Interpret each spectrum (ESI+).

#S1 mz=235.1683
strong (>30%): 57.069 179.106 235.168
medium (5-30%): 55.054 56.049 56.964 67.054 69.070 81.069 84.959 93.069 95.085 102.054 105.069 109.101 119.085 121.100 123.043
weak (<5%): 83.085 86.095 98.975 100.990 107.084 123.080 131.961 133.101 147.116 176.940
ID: Tentatively 3,5-Ditert-butyl-4-hydroxybenzaldehyde, CC(C)(C)c1cc(C=O)cc(C(C)(C)C)c1O or a related isomer (C15H22O2, [M+H]+). (p = 0.53). Retention time: 326 s.
Candidates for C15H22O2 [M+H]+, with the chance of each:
  3,5-Ditert-butyl-4-hydroxybenzaldehyde, CC(C)(C)c1cc(C=O)cc(C(C)(C)C)c1O: 0.36
  3,5-Di-tert-butylsalicylaldehyde, CC(C)(C)c1cc(C=O)c(O)c(C(C)(C)C)c1: 0.12
  none of these: 0.52
Peak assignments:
  m/z 55.054 C4H7+
  m/z 57.069 C4H9+
  m/z 67.054 C5H7+
  m/z 69.070 C5H9+
  m/z 81.069 C6H9+
  m/z 83.085 C6H11+
  m/z 93.069 C7H9+
  m/z 95.085 C7H11+
  m/z 105.069 C8H9+
  m/z 107.084 C8H11+
  m/z 109.101 C8H13+
  m/z 119.085 C9H11+
  m/z 121.100 C9H13+
  m/z 123.043 C7H7O2+
  m/z 123.080 C8H11O+
  m/z 133.101 C10H13+
  m/z 147.116 C11H15+
  m/z 179.106 C11H15O2+
  m/z 235.168 precursor

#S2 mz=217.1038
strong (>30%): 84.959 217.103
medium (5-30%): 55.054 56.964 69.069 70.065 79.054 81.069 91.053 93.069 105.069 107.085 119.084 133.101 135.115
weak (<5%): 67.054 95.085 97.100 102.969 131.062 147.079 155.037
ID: Small ions: 133.101 C10H13+, 119.084 C9H11+, 107.085 C8H11+, 105.069 C8H9+, 93.069 C7H9+, 91.053 C7H7+, 81.069 C6H9+, 79.054 C6H7+, 70.065 C4H8N+, 67.054 C5H7+, 55.054 C4H7+. Possible markers: 91.053 (benzyl or tropylium), 70.065 (proline immonium). Formula: undetermined. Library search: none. Retention time: 326 s.

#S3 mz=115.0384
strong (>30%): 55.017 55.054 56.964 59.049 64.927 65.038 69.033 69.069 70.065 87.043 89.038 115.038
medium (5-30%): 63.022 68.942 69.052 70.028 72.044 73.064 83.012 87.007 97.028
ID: Neutral losses: CO to 87.043, C2H4 to 87.007, CH2O2 to 69.033, C2H4O2 to 55.017. Small ions: 97.028 C5H5O2+, 87.043 C4H7O2+, 87.007 C3H3O3+, 83.012 C4H3O2+, 70.028 C3H4NO+, 69.033 C4H5O+, 65.038 C5H5+, 63.022 C5H3+, 59.049 C3H7O+, 55.054 C4H7+, 55.017 C3H3O+. Formula: undetermined. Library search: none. Retention time: 326 s.

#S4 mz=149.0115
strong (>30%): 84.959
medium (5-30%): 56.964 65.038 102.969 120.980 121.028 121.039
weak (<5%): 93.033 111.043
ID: Neutral losses: C2H6O to 102.969. Formula: undetermined. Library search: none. Retention time: 326 s.

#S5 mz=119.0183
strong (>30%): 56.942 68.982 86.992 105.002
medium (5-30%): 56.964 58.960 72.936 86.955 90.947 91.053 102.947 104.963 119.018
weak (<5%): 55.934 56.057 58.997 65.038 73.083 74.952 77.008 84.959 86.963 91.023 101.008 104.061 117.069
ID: Probably not a sample metabolite as such: magnesium adduct ion, MgC2H7O4+. (p = 0.87). Retention time: 327 s.

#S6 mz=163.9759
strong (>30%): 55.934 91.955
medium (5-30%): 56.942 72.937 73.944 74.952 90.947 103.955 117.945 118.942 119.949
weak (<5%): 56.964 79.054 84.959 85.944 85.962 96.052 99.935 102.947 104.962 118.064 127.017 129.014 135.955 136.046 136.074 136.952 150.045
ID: Reads as inorganic or metal-containing ion. (p = 0.80). Retention time: 327 s.

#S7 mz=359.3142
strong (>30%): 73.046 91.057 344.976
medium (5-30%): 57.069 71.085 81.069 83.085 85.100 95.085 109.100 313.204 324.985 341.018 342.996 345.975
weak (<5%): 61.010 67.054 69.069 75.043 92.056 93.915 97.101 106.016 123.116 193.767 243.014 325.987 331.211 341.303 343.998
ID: Ion formula C21H43O4+; adduct and structure open. Some main peaks are unassigned, so the spectrum may be mixed. Retention time: 327 s.

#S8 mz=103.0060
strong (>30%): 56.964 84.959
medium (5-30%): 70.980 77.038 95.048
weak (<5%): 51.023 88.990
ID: Reads as inorganic or metal-containing ion. (p = 0.80). Retention time: 327 s.

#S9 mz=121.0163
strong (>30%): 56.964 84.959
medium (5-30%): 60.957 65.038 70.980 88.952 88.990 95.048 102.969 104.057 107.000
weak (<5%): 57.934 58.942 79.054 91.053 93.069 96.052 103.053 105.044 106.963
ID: Probably not a sample metabolite as such: calcium adduct ion, CaC2H9O3+. (p = 0.84). Retention time: 327 s.

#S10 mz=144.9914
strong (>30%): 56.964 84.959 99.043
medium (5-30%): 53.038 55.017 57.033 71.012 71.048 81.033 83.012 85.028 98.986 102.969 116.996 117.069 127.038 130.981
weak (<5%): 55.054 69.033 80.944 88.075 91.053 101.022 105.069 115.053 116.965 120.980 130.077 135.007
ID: Small ions: 83.012 C4H3O2+, 71.012 C3H3O2+. Formula: undetermined. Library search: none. Retention time: 328 s.

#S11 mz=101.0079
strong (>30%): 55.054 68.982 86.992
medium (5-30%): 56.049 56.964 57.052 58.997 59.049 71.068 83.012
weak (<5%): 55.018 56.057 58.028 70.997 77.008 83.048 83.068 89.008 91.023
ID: Probably not a sample metabolite as such: magnesium adduct ion, MgC2H5O3+. (p = 0.97). Retention time: 329 s.

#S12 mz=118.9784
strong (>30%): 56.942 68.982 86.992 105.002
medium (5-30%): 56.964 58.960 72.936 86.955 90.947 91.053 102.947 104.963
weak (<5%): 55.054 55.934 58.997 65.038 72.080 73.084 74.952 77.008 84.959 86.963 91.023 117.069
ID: Probably not a sample metabolite as such: iron adduct ion, FeC2H7O2+. (p = 0.97). Retention time: 329 s.

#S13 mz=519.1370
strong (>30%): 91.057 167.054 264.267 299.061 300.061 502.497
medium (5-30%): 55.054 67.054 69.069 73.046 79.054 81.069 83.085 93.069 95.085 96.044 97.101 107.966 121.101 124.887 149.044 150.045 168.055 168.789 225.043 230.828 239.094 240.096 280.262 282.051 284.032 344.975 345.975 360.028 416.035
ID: Reads as siloxane background ion. A better scan would help confirm this. (p = 0.93). Retention time: 329 s.

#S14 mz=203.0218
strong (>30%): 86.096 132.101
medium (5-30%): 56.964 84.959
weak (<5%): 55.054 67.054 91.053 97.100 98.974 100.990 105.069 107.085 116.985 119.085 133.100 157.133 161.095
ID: Probably not a sample metabolite as such: calcium adduct ion, CaC6H11O5+. A better scan would help confirm this. (p = 0.76). Retention time: 329 s.

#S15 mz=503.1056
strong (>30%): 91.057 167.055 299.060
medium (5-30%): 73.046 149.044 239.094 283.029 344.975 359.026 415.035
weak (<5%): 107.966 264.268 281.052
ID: Reads as siloxane background ion. (p = 0.95). Retention time: 329 s.

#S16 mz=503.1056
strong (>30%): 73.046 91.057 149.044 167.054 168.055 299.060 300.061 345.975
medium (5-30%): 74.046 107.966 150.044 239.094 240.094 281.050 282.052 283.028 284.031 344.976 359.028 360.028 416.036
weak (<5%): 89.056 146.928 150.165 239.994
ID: Reads as siloxane background ion. (p = 0.95). Retention time: 330 s.

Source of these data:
Organism: Homo sapiens
MS platform: Orbitrap Fusion Lumos
Sample metadata: method: C18 HSS T3, positive mode; material: plasma (NIST RM 8231 suite); group: suite 3 material B; extract: cold ethanol protein precipitation
Data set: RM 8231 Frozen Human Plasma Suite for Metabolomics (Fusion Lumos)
